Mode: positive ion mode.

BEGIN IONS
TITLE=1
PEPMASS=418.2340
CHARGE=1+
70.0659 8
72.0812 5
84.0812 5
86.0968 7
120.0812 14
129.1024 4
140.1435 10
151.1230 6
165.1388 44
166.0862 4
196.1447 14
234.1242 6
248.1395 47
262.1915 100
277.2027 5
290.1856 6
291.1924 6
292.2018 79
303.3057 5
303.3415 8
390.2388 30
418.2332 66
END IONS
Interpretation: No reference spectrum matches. Formula candidates: C22H32N3O5+ (84% of fragment height). Small ions: 165.1388 C10H17N2+, 151.1230 C9H15N2+, 140.1435 C9H18N+, 120.0812 C8H10N+, 86.0968 C5H12N+, 72.0812 C4H10N+. tR 3.1 min.

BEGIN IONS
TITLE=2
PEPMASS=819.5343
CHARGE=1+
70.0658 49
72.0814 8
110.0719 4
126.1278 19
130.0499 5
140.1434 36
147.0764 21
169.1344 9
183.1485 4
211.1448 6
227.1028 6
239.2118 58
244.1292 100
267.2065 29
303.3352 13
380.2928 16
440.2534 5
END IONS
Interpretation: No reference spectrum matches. Formula: undetermined. Small ions: 169.1344 C9H17N2O+, 147.0764 C5H11N2O3+, 140.1434 C9H18N+, 126.1278 C8H16N+, 72.0814 C4H10N+, 70.0658 C4H8N+. Commonly read as 70.0658 (proline immonium), though other structures fit. tR 3.1 min.

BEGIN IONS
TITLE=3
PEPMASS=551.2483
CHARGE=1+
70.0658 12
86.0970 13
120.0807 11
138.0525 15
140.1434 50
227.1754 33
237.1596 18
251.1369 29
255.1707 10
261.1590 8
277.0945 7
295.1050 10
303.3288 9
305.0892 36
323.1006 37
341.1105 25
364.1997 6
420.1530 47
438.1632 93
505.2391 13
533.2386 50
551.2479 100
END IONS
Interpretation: Likely formula C27H36N4O7 ([M+Na]+, ion C27H36N4NaO7+). (p = 0.82). tR 3.0 min.
Peaks:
- 551.2479: C27H36N4NaO7+ precursor
- 533.2386: C27H34N4NaO6+ (H2O lost)
- 420.1530: C21H23N3NaO5+
- 364.1997: C20H27N3NaO2+
- 341.1105: C13H17N4O7+
- 323.1006: C16H16N2NaO4+
- 305.0892: C13H13N4O5+
- 295.1050: C12H15N4O5+
- 261.1590: C13H22N2NaO2+
- 255.1707: C13H23N2O3+
- 251.1369: C11H20N2NaO3+
- 237.1596: C13H21N2O2+
- 227.1754: C12H23N2O2+
- 140.1434: C9H18N+
- 138.0525: C5H9NNaO2+
- 120.0807: C8H10N+
- 86.0970: C5H12N+
- 70.0658: C4H8N+

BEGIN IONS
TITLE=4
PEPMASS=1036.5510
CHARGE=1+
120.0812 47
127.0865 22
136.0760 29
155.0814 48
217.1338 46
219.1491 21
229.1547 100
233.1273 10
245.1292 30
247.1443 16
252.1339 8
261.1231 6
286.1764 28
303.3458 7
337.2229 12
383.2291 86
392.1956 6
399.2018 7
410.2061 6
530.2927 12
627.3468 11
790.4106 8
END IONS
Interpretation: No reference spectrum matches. Formula: undetermined. Small ions: 136.0760 C8H10NO+, 127.0865 C6H11N2O+, 120.0812 C8H10N+. Commonly read as 136.0760 (tyrosine immonium), 120.0812 (phenylalanine immonium), though other structures fit. tR 3.0 min.

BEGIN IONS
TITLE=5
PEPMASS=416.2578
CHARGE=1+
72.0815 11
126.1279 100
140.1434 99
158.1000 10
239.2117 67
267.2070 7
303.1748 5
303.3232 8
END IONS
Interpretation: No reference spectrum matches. Formula candidates: C20H38N3O4S+ (76% of fragment height). Small ions: 140.1434 C9H18N+, 126.1279 C8H16N+. tR 3.2 min.

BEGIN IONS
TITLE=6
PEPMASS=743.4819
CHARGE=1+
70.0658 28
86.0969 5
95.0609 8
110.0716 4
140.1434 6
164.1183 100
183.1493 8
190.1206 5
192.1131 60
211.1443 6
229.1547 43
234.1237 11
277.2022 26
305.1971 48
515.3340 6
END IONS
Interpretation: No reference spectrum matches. Formula: undetermined. Small ions: 164.1183 C9H14N3+, 140.1434 C9H18N+, 95.0609 C5H7N2+, 86.0969 C5H12N+, 70.0658 C4H8N+. Commonly read as 70.0658 (proline immonium), though other structures fit. tR 3.1 min.

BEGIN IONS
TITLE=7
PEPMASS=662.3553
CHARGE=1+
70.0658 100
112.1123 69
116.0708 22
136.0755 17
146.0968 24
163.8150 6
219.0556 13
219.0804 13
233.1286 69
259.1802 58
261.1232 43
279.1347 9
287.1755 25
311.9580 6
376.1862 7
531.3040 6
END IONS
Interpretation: Best ion formula, uncertain: C36H48N5O7+. (p = 0.66). tR 3.0 min.
Peaks:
- 287.1755: C17H23N2O2+
- 279.1347: C14H19N2O4+
- 261.1232: C14H17N2O3+
- 233.1286: C13H17N2O2+
- 219.0804: C16H11O+
- 146.0968: C10H12N+
- 136.0755: C8H10NO+
- 116.0708: C5H10NO2+
- 112.1123: C7H14N+
- 70.0658: C4H8N+

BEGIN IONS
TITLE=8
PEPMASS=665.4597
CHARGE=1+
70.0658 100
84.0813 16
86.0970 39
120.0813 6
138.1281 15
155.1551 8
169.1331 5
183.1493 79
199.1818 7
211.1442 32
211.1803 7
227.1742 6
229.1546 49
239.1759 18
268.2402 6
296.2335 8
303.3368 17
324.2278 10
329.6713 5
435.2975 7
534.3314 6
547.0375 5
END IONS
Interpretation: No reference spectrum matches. Formula: undetermined. Small ions: 155.1551 C9H19N2+, 138.1281 C9H16N+, 120.0813 C8H10N+, 86.0970 C5H12N+, 84.0813 C5H10N+, 70.0658 C4H8N+. Commonly read as 86.0970 (leucine or isoleucine immonium), 84.0813 (lysine or pipecolate immonium), 70.0658 (proline immonium), though other structures fit. tR 3.0 min.

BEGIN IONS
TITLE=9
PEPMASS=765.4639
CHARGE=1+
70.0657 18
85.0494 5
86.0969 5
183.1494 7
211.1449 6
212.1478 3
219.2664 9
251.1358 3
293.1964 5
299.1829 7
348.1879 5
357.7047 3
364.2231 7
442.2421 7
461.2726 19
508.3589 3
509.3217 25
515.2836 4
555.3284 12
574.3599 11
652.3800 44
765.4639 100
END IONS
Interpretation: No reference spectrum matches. Formula: undetermined. Small ions: 86.0969 C5H12N+, 70.0657 C4H8N+. Commonly read as 70.0657 (proline immonium), though other structures fit. tR 3.1 min.

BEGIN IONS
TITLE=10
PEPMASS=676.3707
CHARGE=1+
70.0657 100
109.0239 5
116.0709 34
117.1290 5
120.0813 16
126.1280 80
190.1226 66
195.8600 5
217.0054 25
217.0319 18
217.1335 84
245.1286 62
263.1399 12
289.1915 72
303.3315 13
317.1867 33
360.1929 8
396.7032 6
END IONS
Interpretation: Best ion formula, uncertain: C37H50N5O7+. (p = 0.68). tR 3.1 min.
Peaks:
- 360.1929: C19H26N3O4+
- 317.1867: C18H25N2O3+
- 289.1915: C17H25N2O2+
- 263.1399: C14H19N2O3+
- 245.1286: C14H17N2O2+
- 217.1335: C13H17N2O+
- 190.1226: C12H16NO+
- 126.1280: C8H16N+
- 120.0813: C8H10N+
- 116.0709: C5H10NO2+
- 70.0657: C4H8N+
Possible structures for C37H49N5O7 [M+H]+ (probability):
- CC(C)CC1NC(=O)C(Cc2ccccc2)NC(=O)C2CCCN2C(=O)C(Cc2ccccc2)NC(=O)C(CC(C)C)OC(=O)CNC1=O (in silico) (11%)
- CC(C)CC1NCCCCC(=O)C(CC(=O)O)NC(=O)C(Cc2ccccc2)NC(=O)C(Cc2ccccc2)NC(=O)C2CCCN2C1=O (8%)
- none of these (81%)

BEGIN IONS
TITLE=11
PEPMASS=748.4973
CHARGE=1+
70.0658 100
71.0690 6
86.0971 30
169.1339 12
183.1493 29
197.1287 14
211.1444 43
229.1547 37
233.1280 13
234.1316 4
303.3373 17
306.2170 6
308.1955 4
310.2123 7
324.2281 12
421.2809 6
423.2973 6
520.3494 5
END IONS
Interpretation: Best ion formula, uncertain: C38H66N7O8+. (p = 0.75). tR 2.9 min.
Peaks:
- 520.3494: C27H46N5O5+
- 233.1280: C11H15N5O+•
- 229.1547: C11H21N2O3+
- 211.1444: C11H19N2O2+
- 197.1287: C10H17N2O2+
- 183.1493: C10H19N2O+
- 169.1339: C9H17N2O+
- 86.0971: C5H12N+
- 70.0658: C4H8N+

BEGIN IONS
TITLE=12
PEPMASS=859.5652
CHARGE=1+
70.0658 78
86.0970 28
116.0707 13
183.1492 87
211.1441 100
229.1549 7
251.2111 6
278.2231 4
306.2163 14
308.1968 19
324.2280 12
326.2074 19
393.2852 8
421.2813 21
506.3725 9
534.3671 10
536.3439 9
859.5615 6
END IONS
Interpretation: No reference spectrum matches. Formula: undetermined. Small ions: 116.0707 C5H10NO2+, 86.0970 C5H12N+, 70.0658 C4H8N+. Commonly read as 86.0970 (leucine or isoleucine immonium), 70.0658 (proline immonium), though other structures fit. tR 3.1 min.

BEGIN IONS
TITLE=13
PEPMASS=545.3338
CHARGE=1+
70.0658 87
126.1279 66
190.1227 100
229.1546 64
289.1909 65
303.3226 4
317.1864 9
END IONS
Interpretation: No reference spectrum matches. Formula: undetermined. Small ions: 126.1279 C8H16N+, 70.0658 C4H8N+. Commonly read as 70.0658 (proline immonium), though other structures fit. tR 3.2 min.

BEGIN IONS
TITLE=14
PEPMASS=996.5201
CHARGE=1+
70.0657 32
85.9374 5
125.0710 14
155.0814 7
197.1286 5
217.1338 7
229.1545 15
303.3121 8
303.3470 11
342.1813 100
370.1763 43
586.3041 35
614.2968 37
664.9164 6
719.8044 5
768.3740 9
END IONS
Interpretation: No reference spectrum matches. Formula: undetermined. Small ions: 125.0710 C6H9N2O+, 70.0657 C4H8N+. Commonly read as 70.0657 (proline immonium), though other structures fit. tR 3.0 min.

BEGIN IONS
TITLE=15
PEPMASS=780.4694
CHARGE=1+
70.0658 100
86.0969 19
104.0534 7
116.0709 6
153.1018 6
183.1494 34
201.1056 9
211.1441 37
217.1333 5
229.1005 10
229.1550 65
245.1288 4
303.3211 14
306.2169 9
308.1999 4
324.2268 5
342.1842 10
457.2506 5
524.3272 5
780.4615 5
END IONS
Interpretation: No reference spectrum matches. Formula: undetermined. Small ions: 116.0709 C5H10NO2+, 86.0969 C5H12N+, 70.0658 C4H8N+. Commonly read as 86.0969 (leucine or isoleucine immonium), 70.0658 (proline immonium), though other structures fit. tR 2.9 min.

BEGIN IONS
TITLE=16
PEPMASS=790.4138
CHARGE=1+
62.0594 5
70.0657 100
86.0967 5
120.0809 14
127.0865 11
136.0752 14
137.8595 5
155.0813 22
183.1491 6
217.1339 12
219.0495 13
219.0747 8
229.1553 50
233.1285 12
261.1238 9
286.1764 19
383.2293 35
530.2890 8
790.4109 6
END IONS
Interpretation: [M+H]+ of C41H55N7O9; a weak lead is CCC(C)C(NC(=O)C1CCCN1C(=O)CNC(=O)C1CCCN1C(=O)C(Cc1ccccc1)NC(=O)C1CCCN1C(=O)C(N)Cc1ccc(O)cc1)C(=O)O or something close to it. (p = 0.69). tR 3.1 min.
Peaks:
- 790.4109: C41H56N7O9+ precursor
- 286.1764: C13H24N3O4+
- 261.1238: C14H17N2O3+
- 233.1285: C13H17N2O2+
- 229.1553: C11H21N2O3+
- 219.0495: C6H9N3O6+•
- 217.1339: C13H17N2O+
- 183.1491: C10H19N2O+
- 155.0813: C7H11N2O2+
- 136.0752: C8H10NO+
- 127.0865: C6H11N2O+
- 120.0809: C8H10N+
- 86.0967: C5H12N+
- 70.0657: C4H8N+
- 62.0594: C2H8NO+
Possible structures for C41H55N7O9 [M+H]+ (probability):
- CCC(C)C(NC(=O)C1CCCN1C(=O)CNC(=O)C1CCCN1C(=O)C(Cc1ccccc1)NC(=O)C1CCCN1C(=O)C(N)Cc1ccc(O)cc1)C(=O)O (69%)
- CC(C)CC(NC(=O)C1CCCN1C(=O)CNC(=O)C1CCCN1C(=O)C(Cc1ccccc1)NC(=O)C1CCCN1C(=O)C(N)Cc1ccc(O)cc1)C(=O)O (in silico) (3%)
- none of these (28%)

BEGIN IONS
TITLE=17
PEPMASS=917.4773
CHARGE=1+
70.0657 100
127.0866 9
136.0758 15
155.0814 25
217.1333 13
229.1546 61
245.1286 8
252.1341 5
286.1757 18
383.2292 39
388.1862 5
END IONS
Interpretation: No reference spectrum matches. Formula: undetermined. Small ions: 136.0758 C8H10NO+, 127.0866 C6H11N2O+, 70.0657 C4H8N+. Commonly read as 136.0758 (tyrosine immonium), 70.0657 (proline immonium), though other structures fit. tR 3.1 min.

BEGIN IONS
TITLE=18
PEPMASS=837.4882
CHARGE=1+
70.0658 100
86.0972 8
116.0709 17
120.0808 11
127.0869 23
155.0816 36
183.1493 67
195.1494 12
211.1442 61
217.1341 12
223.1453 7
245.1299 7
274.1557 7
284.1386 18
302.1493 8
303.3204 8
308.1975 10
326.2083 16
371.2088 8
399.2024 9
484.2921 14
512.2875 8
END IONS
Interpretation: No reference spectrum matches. Formula: undetermined. Small ions: 155.0816 C7H11N2O2+, 127.0869 C6H11N2O+, 120.0808 C8H10N+, 116.0709 C5H10NO2+. tR 3.0 min.

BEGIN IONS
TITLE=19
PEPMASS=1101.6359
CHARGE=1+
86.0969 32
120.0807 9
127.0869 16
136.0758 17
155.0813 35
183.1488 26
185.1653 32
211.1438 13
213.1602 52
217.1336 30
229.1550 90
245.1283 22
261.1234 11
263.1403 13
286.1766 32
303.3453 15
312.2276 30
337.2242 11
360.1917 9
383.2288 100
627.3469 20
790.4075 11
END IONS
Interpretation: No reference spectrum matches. Formula: undetermined. Small ions: 136.0758 C8H10NO+, 127.0869 C6H11N2O+, 120.0807 C8H10N+, 86.0969 C5H12N+. Commonly read as 136.0758 (tyrosine immonium), 86.0969 (leucine or isoleucine immonium), though other structures fit. tR 3.0 min.

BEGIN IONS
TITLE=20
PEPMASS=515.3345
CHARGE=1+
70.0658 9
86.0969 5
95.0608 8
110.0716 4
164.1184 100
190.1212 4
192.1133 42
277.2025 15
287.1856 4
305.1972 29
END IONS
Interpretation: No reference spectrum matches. Formula: undetermined. Small ions: 164.1184 C9H14N3+, 95.0608 C5H7N2+, 86.0969 C5H12N+, 70.0658 C4H8N+. tR 3.0 min.

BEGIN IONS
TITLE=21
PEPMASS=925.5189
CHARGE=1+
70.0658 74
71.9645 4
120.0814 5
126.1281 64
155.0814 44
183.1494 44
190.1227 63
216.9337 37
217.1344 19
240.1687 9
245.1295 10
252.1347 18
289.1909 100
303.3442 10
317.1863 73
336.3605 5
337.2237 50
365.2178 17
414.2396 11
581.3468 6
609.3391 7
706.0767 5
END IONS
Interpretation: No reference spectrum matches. Formula: undetermined. Small ions: 126.1281 C8H16N+, 120.0814 C8H10N+, 70.0658 C4H8N+. Commonly read as 70.0658 (proline immonium), though other structures fit. tR 3.0 min.

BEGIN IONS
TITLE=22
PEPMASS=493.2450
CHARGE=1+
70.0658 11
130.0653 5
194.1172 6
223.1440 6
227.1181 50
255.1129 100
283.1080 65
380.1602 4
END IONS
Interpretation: Best ion formula, uncertain: C27H33N4O5+. This ion alone may not settle the call. (p = 0.89). tR 3.0 min.
Peaks:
- 283.1080: C16H15N2O3+
- 255.1129: C15H15N2O2+
- 227.1181: C14H15N2O+
- 223.1440: C12H19N2O2+
- 194.1172: C11H16NO2+
- 130.0653: C9H8N+
- 70.0658: C4H8N+

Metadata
Sample origin: Staphylococcus
MS platform: Q Exactive HF
Preparation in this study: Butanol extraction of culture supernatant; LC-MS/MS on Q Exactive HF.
Medium: TSB
Study: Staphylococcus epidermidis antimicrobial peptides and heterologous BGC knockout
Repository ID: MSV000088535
